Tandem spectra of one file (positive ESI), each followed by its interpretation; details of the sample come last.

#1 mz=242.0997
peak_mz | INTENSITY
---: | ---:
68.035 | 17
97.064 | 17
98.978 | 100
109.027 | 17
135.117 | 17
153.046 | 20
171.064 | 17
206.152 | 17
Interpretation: Ion formula C9H17NNaO5+; adduct and structure open. Another ion of the same compound would help confirm this. Much of the strong signal is not assigned to this ion.

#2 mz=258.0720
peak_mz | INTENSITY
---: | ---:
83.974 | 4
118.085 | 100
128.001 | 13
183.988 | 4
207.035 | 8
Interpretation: Tentatively pantothenic acid, CC(C)(CO)C(O)C(=O)NCCC(=O)O (C9H17NO5, [M+K]+). Another ion of the same compound would help confirm this. Confidence 0.65.
Assigned peaks: 118.085 C5H12NO2+

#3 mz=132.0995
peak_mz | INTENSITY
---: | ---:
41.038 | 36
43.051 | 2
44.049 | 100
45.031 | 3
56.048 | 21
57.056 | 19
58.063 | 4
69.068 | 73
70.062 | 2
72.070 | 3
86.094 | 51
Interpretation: [M+H]+ of C6H13NO2; a weak lead is Leucine, CC(C)CC(N)C(=O)O or something close to it. Likely class: Carboxylic acids and derivatives. Confidence 0.62.
Possible structures for C6H13NO2 [M+H]+ (probability): 0.62 Leucine, CC(C)CC(N)C(=O)O | 0.13 Isoleucine, CCC(C)C(N)C(=O)O | 0.25 none of these
Assigned peaks: 41.038 C3H5+ | 44.049 C2H6N+ | 56.048 C3H6N+ | 58.063 C3H8N+

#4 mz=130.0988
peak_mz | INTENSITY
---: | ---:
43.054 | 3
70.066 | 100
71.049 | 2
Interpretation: Tentative composition C5H12N3O+. Confidence 0.74.
Assigned peaks: 70.066 C4H8N+

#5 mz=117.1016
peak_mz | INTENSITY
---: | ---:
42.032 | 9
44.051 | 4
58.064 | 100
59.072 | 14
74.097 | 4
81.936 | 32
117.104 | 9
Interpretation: C5H13N2O+; most likely C5H12N2O as [M+H]+. No structure assigned. Confidence 0.85.
Assigned peaks: 42.032 C2H4N+ | 44.051 C2H6N+ | 58.064 C3H8N+ | 74.097 C4H12N+ | 117.104 C5H13N2O+ (precursor)

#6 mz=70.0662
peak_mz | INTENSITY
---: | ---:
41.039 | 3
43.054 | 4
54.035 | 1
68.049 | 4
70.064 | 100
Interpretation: C4H8N+; most likely C4H7N as [M+H]+. No structure assigned. Confidence 0.92.
Possible structures for C4H7N [M+H]+ (probability): 0.27 Butyronitrile, CCCC#N | 0.09 Isobutyronitrile, CC(C)C#N | 0.04 1-Pyrroline, C1=NCCC1 | 0.60 none of these
Assigned peaks: 41.039 C3H5+ | 43.054 C3H7+ | 54.035 C3H4N+ | 70.064 C4H8N+ (precursor)

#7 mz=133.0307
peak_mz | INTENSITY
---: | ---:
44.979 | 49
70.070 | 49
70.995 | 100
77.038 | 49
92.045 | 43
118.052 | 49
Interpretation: Tentative composition C5H9O2S+. Another ion of the same compound would help confirm this. Much of the strong signal is not assigned to this ion.

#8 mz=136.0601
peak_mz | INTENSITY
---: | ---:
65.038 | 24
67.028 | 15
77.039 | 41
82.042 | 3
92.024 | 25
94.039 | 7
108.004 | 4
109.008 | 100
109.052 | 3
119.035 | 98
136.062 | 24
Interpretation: Ion formula C5H6N5+; adduct and structure open.

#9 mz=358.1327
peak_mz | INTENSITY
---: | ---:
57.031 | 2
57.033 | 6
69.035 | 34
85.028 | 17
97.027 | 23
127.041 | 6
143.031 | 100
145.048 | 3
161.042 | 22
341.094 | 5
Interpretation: C12H24NO11+; most likely C12H20O11 as [M+NH4]+. No structure assigned. Much of the strong signal is not assigned to this ion.

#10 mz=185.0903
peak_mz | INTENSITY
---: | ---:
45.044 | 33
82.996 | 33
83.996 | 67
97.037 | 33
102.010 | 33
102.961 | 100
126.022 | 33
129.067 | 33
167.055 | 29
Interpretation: Tentative composition C8H13N2O3+. Another ion of the same compound would help confirm this. Much of the strong signal is not assigned to this ion.

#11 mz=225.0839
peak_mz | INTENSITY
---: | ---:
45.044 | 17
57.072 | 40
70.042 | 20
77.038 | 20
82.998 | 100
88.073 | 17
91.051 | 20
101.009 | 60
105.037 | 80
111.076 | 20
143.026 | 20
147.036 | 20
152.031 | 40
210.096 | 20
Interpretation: C8H14N2NaO4+; most likely C8H14N2O4 as [M+Na]+. No structure assigned. Likely class: Carboxylic acids and derivatives. Another ion of the same compound would help confirm this. Confidence 0.89.
Assigned peaks: 77.038 C6H5+ | 147.036 C2H8N2NaO4+ | 152.031 C5H7NNaO3+

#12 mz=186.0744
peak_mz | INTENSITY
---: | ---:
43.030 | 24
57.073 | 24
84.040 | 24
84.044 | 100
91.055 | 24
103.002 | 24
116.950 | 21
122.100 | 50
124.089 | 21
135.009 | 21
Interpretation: Tentative composition C8H12NO4+. Another ion of the same compound would help confirm this.

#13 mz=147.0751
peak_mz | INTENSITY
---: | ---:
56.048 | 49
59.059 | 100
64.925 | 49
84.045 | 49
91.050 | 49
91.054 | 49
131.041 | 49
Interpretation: C5H11N2O3+; most likely C5H10N2O3 as [M+H]+. No structure assigned. Confidence 0.70.
Possible structures for C5H10N2O3 [M+H]+ (probability): 0.30 Glutamine, NC(=O)CCC(N)C(=O)O | 0.70 none of these
Assigned peaks: 56.048 C3H6N+ | 59.059 C2H7N2+ | 84.045 C4H6NO+ | 91.050 C2H7N2O2+

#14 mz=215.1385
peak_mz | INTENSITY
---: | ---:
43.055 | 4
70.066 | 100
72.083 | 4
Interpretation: Likely H-Pro-Val-OH, CC(C)C(NC(=O)C1CCCN1)C(=O)O or a close isomer (C10H18N2O3, [M+H]+). Likely class: Carboxylic acids and derivatives. Confidence 0.76.
Possible structures for C10H18N2O3 [M+H]+ (probability): 0.76 H-Pro-Val-OH, CC(C)C(NC(=O)C1CCCN1)C(=O)O | 0.24 none of these
Assigned peaks: 70.066 C4H8N+

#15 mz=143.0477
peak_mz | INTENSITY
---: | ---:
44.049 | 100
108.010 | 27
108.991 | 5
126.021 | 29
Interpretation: Tentative composition C2H11N2O3S+. Another ion of the same compound would help confirm this. Confidence 0.89.
Assigned peaks: 44.049 C2H6N+ | 108.010 C2H6NO2S+ | 126.021 C2H8NO3S+

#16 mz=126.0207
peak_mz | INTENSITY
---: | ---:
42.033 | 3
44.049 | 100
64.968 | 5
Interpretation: Likely Taurine, NCCS(=O)(=O)O (C2H7NO3S, [M+H]+). Likely class: Organic sulfonic acids and derivatives. Confidence 0.82.
Possible structures for C2H7NO3S [M+H]+ (probability): 0.82 Taurine, NCCS(=O)(=O)O | 0.18 none of these
Assigned peaks: 44.049 C2H6N+ | 64.968 HO2S+

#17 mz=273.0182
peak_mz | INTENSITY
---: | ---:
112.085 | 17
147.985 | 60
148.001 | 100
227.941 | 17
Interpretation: Likely Taurine, NCCS(=O)(=O)O (C2H7NO3S, [2M+Na]+). Likely class: Organic sulfonic acids and derivatives. Another ion of the same compound would help confirm this. Confidence 0.77.

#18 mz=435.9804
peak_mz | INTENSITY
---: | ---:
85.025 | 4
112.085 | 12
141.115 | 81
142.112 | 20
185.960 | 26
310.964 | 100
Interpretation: Reads as inorganic or metal-containing ion. Confidence 0.80.

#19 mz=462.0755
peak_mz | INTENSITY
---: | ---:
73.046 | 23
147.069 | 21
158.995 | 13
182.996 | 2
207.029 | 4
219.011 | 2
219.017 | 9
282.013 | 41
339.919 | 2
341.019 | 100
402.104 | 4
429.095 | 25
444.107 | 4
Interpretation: Reads as siloxane background ion. Confidence 0.95.

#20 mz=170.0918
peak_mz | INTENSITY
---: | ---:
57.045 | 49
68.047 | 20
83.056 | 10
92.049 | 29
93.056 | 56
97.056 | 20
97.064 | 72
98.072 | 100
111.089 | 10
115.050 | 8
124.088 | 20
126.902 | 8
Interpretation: Tentative composition C7H12N3O2+. Confidence 0.67.
Assigned peaks: 57.045 C2H5N2+ | 92.049 C6H6N+ | 97.064 C6H9O+ | 98.072 C4H8N3+ | 115.050 C4H7N2O2+ | 124.088 C6H10N3+

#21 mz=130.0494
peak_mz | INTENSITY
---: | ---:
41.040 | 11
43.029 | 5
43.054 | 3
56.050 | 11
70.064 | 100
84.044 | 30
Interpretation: C5H8NO3+; most likely C5H7NO3 as [M+H]+. No structure assigned. Confidence 0.73.
Possible structures for C5H7NO3 [M+H]+ (probability): 0.12 Pyroglutamic acid, O=C1CCC(C(=O)O)N1 | 0.88 none of these
Assigned peaks: 41.040 C3H5+ | 56.050 C3H6N+ | 84.044 C4H6NO+

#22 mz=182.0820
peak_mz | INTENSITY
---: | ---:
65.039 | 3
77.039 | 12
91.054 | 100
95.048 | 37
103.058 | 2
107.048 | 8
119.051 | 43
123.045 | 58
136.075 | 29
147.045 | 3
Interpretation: Likely Tyrosine, NC(Cc1ccc(O)cc1)C(=O)O (C9H11NO3, [M+H]+). Confidence 0.88.
Possible structures for C9H11NO3 [M+H]+ (probability): 0.88 Tyrosine, NC(Cc1ccc(O)cc1)C(=O)O | 0.12 none of these
Assigned peaks: 77.039 C6H5+ phenyl | 91.054 C7H7+ benzyl/tropylium | 95.048 C6H7O+ (*c1ccc(O)cc1) | 107.048 C7H7O+ hydroxybenzyl | 119.051 C8H7O+ | 123.045 C7H7O2+ | 136.075 C8H10NO+ tyrosine immonium

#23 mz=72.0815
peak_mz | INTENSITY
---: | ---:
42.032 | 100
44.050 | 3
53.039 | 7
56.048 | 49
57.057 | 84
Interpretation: C4H10N+; most likely C4H9N as [M+H]+. No structure assigned. Confidence 0.95.
Assigned peaks: 42.032 C2H4N+ | 56.048 C3H6N+

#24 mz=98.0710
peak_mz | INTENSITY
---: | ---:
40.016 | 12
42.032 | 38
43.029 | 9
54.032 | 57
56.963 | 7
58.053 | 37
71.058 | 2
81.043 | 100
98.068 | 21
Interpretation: C4H8N3+; most likely C4H7N3 as [M+H]+. No structure assigned. Confidence 0.90.
Assigned peaks: 40.016 C2H2N+ | 42.032 C2H4N+ | 54.032 C3H4N+

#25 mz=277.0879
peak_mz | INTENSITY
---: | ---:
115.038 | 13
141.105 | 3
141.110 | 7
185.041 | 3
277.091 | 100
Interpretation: [M+Na]+ of C9H18O8; a weak lead is OCC(O)COC1OC(CO)C(O)C(O)C1O or something close to it. Confidence 0.51.
Possible structures for C9H18O8 [M+Na]+ (probability): 0.51 OCC(O)COC1OC(CO)C(O)C(O)C1O | 0.07 1-O-glyceryl beta-galactofuranoside, OCC(O)COC1OC(C(O)CO)C(O)C1O | 0.03 O=C(CC(O)OCC(O)CO)OCC(O)CO | 0.39 none of these
Assigned peaks: 115.038 C5H7O3+ | 185.041 C6H10NaO5+ | 277.091 C9H18NaO8+ (precursor)

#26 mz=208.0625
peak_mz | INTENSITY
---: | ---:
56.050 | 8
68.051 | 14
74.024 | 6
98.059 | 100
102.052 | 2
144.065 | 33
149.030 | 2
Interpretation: Tentatively N-Acetylmethionine sulfoxide, CC(=O)NC(CCS(C)=O)C(=O)O (C7H13NO4S, [M+H]+). Likely class: Carboxylic acids and derivatives. Confidence 0.56.
Possible structures for C7H13NO4S [M+H]+ (probability): 0.56 N-Acetylmethionine sulfoxide, CC(=O)NC(CCS(C)=O)C(=O)O | 0.44 none of these
Assigned peaks: 56.050 C3H6N+ | 68.051 C4H6N+ | 74.024 C2H4NO2+ | 98.059 C5H8NO+ | 144.065 C6H10NO3+

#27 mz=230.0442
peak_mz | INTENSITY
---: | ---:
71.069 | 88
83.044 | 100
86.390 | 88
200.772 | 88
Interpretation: Ion formula C7H13NNaO4S+; adduct and structure open. Another ion of the same compound would help confirm this. Much of the strong signal is not assigned to this ion.

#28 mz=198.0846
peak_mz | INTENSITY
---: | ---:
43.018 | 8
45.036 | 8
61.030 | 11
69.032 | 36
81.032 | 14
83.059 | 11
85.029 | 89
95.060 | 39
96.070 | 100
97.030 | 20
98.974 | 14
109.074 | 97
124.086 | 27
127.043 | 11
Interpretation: C8H12N3O3+; most likely C8H11N3O3 as [M+H]+. No structure assigned. Likely class: Carboxylic acids and derivatives. A better scan would help confirm this. Confidence 0.85.
Assigned peaks: 43.018 C2H3O+ | 61.030 C2H5O2+ | 69.032 C4H5O+ | 81.032 C5H5O+ | 83.059 C4H7N2+ | 85.029 C4H5O2+ | 95.060 C5H7N2+ | 97.030 C5H5O2+ | 109.074 C6H9N2+ | 124.086 C6H10N3+

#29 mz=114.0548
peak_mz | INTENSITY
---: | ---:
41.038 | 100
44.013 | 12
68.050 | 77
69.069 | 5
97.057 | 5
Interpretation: C5H8NO2+; most likely C5H7NO2 as [M+H]+. No structure assigned. Confidence 0.89.
Assigned peaks: 41.038 C3H5+ | 44.013 CH2NO+ | 68.050 C4H6N+
